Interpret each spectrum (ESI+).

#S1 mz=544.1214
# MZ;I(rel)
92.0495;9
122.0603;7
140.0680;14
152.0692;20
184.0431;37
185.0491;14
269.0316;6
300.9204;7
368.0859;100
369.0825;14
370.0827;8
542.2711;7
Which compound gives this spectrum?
Low-mass fragments fit 122.0603 C7H8NO+, 92.0495 C6H6N+. Formula: undetermined. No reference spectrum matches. Observed at 3.2 min.

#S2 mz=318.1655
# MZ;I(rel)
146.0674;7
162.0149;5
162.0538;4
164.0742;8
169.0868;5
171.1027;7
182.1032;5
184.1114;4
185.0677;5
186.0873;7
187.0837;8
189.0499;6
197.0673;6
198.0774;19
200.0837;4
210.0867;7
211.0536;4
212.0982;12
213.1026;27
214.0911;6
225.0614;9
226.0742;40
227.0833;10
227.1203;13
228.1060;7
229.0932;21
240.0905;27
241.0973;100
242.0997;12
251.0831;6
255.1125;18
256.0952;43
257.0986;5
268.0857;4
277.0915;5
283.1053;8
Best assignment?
Reads as calcium adduct ion (CaC13H30N2O2S+). Confidence 0.60. Observed at 3.4 min.

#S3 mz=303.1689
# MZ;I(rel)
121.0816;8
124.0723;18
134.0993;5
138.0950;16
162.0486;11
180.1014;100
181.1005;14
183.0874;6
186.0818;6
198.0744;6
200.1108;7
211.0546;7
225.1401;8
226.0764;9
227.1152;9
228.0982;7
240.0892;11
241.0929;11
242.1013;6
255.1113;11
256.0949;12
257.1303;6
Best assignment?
Formula candidates: C17H23N2O3+ 0.11. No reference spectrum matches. Observed at 3.5 min.

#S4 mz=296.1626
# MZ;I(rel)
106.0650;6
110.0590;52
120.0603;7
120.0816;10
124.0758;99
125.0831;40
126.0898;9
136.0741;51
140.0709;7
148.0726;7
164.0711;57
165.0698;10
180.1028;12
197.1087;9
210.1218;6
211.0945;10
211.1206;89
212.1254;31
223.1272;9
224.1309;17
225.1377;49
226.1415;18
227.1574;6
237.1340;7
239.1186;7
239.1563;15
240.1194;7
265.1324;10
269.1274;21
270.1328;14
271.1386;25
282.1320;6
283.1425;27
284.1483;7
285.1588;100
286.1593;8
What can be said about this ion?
Low-mass fragments fit 140.0709 C7H10NO2+, 124.0758 C7H10NO+, 106.0650 C7H8N+. Formula: undetermined. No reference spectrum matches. Observed at 4.2 min.

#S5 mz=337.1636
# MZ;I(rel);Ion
107.0444;7;
115.0548;5;C9H7+
117.0702;4;C9H9+
119.0460;5;
131.0830;5;
133.0636;21;C9H9O+
145.0623;15;
147.0805;6;C10H11O+
149.0954;37;C10H13O+
150.1006;6;
159.0459;5;
160.0884;5;
161.0595;31;C10H9O2+
161.0946;13;C11H13O+
166.0861;6;
171.0437;23;C11H7O2+
173.0599;19;C11H9O2+
175.0437;5;
175.1109;21;C12H15O+
185.0958;10;C13H13O+
187.1120;9;C13H15O+
188.0838;5;
189.0542;13;C11H9O3+
189.0925;11;
190.0599;5;
191.1421;100;C13H19O+
192.1464;11;
197.0942;5;
201.0949;6;
203.1051;10;C13H15O2+
231.1066;8;
235.0608;4;C12H11O5+
241.0847;5;C15H13O3+ (loss of C3H12O3)
245.1646;6;
259.1005;5;
273.1544;4;
Identity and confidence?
Ion C18H25O6+, likely [M+H]+ of C18H24O6; structure open. Confidence 0.84. Observed at 4.5 min.

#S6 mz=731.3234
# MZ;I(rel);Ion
141.0159;3;
163.1130;1;
180.1074;2;
181.0099;8;C6H6NaO5+
189.0035;2;
199.0204;100;C6H8NaO6+
200.0246;9;
201.0266;3;
215.0564;1;
217.0299;2;
251.0006;1;
303.1729;1;
329.1564;1;
377.1562;53;
378.1577;12;
393.0935;2;
670.3458;2;
Best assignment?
Best ion formula, uncertain: C36H52NaO14+. Confidence 0.79. Observed at 4.5 min.

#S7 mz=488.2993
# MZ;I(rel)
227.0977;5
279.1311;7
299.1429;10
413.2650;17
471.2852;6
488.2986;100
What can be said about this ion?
Best ion formula, uncertain: C26H43NNaO6+. Observed at 4.8 min.

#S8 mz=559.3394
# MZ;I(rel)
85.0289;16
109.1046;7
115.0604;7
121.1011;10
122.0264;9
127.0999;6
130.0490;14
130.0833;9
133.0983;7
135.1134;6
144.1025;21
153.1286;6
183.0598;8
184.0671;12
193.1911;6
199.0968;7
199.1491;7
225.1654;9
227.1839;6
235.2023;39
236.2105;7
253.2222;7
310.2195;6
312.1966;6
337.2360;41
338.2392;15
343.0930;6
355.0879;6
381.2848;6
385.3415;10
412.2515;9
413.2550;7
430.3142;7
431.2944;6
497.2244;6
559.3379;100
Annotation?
Low-mass fragments fit 144.1025 C7H14NO2+, 130.0490 C5H8NO3+, 121.1011 C9H13+, 85.0289 C4H5O2+. Formula: undetermined. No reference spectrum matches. Observed at 5.6 min.

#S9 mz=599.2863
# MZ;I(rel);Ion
104.1046;6;
155.0077;5;C5H3N2O4+
184.0728;4;
198.1152;2;
203.0081;3;
212.1256;2;
240.1271;3;
247.2404;4;
254.1417;3;
265.2584;2;
285.0137;3;
285.1570;2;
297.1237;3;
298.1321;2;
299.1406;11;
300.1492;3;
302.1631;2;
311.1186;2;
311.1445;3;
313.1548;100;C18H21N2O3+
314.1590;19;
315.1643;3;
339.2910;8;
340.2882;5;
495.1820;2;
581.2349;2;
597.2746;3;
What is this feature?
Tentatively C=CC1=C(C)C(=Cc2[nH]c(Cc3[nH]c(C=C4NC(=O)C(C=C)=C4C)c(C)c3CCC(=O)OC)c(CCC(=O)O)c2C)NC1=O or a related isomer (C34H38N4O6, [M+H]+). Confidence 0.50. Observed at 6.5 min.
Structure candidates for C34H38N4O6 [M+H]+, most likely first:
  0.21 C=CC1=C(C)C(=Cc2[nH]c(Cc3[nH]c(C=C4NC(=O)C(C)=C4C=C)c(C)c3CCC(=O)O)c(CCC(=O)OC)c2C)NC1=O
  0.07 C=CC1=C(C)C(=Cc2[nH]c(Cc3[nH]c(C=C4NC(=O)C(C)=C4C=C)c(C)c3CCC(=O)OC)c(CCC(=O)O)c2C)NC1=O
  0.07 C=CC1=C(C)C(=O)NC1=Cc1[nH]c(Cc2[nH]c(C=C3NC(=O)C(C)=C3C=C)c(C)c2CCC(=O)OC)c(CCC(=O)O)c1C
  0.06 COc1cc(-c2ccc(N(C)CCN(C)c3ccc(-c4cc(OC)c(C(C)=O)c(OC)c4)nc3)cn2)cc(OC)c1C(C)=O
  0.04 C=CC1=C(C)C(=Cc2[nH]c(Cc3[nH]c(C=C4NC(=O)C(C=C)=C4C)c(C)c3CCC(=O)OC)c(CCC(=O)O)c2C)NC1=O
  0.55 none of these

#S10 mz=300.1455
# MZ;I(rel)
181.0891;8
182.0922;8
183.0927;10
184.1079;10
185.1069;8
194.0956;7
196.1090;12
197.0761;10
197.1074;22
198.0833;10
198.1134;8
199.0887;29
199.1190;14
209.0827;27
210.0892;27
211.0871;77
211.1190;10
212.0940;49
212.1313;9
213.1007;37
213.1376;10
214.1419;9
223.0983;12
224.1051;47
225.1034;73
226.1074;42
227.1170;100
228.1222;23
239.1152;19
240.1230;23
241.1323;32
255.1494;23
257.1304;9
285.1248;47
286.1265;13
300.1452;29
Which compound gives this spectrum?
Mass differences fit C2H4O2 to 240.1230, C3H9NO2 to 209.0827. Formula: undetermined. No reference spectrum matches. Observed at 6.8 min.

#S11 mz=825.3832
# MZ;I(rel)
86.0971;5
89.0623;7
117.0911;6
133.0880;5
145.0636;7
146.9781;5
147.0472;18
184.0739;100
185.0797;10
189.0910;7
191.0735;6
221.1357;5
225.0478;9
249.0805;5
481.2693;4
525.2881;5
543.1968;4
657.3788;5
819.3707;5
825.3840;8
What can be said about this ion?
Low-mass fragments fit 117.0911 C6H13O2+, 86.0971 C5H12N+. Formula: undetermined. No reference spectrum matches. Observed at 9.9 min.

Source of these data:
Organism: Homo sapiens
Acquired on: maXis
Study design: Plasma from patients with Staphylococcus aureus infection was profiled by untargeted LC-MS/MS to find infection biomarkers.
This injection: material: plasma
Data set: S aureus infection biomarkers
Keywords: GNPS, Metabolomics, plasma, human
